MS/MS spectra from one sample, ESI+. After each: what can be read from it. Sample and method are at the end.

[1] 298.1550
strong (>30%): 212.1181 [C13H14N3+ (C4H6O2 lost)] 298.1545 [C17H20N3O2+ (precursor)]
medium (5-30%): 213.1214 94.0656 [C6H8N+] 119.0605 [C7H7N2+] 87.0445 [C4H7O2+] 195.0910 [C13H11N2+] 99.0444 [C5H7O2+]
weak (<5%): 95.0497 [C6H7O+]
-> Ion C17H20N3O2+, likely [M+H]+ of C17H19N3O2; structure open. Eluted at 120 s.

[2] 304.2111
strong (>30%): 207.1380 [C13H19O2+ (C2H11NO3 lost)] 99.0444 [C5H7O2+] 149.0961 [C10H13O+] 225.1483 [C13H21O3+ (C2H9NO2 lost)] 101.0602 [C5H9O2+]
medium (5-30%): 139.0388 [C7H7O3+] 243.1593 [C13H23O4+ (C2H7NO lost)] 223.1326 [C13H19O3+ (C2H11NO2 lost)] 137.0596 [C8H9O2+] 205.0987 125.0961 [C8H13O+] 205.1252 143.1085 95.0496 [C6H7O+] 123.0805 [C8H11O+] 95.0860 [C7H11+] 97.0653 [C6H9O+] 109.0651 [C7H9O+] 111.0806 [C7H11O+] 165.0910 [C10H13O2+] 241.1466 251.1316 83.0504 231.1161 189.1298 81.0712 188.0729 151.0773 163.0762 [C10H11O2+] 127.0768 125.0613 107.0871 145.1026 271.1216 123.0456 259.1575
-> Ion C15H30NO5+, likely [M+NH4]+ of C15H26O5; structure open. A better scan would help confirm this. Eluted at 121 s.

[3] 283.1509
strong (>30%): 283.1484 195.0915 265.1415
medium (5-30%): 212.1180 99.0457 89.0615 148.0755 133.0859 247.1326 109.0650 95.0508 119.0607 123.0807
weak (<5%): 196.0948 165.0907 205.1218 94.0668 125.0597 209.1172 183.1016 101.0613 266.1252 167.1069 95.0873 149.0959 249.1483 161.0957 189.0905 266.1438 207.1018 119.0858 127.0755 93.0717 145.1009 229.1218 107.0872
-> Neutral losses: H2O to 265.1415. By mass alone: 145.1009 C11H13+, 133.0859 C6H13O3+, 127.0755 C7H11O2+, 119.0858 C9H11+. No confident formula. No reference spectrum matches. Eluted at 122 s.

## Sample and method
Organism listed for the study: Bike
MS platform: Q Exactive
Preparation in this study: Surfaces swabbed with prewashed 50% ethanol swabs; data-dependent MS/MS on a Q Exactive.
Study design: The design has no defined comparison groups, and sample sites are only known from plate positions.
This injection: extract: 50% ethanol swab; setting: bike and helmet surfaces; material: swab of bike, helmet or lock surface
Dataset: Wide MS Course Human Habitat Group 1
Accession: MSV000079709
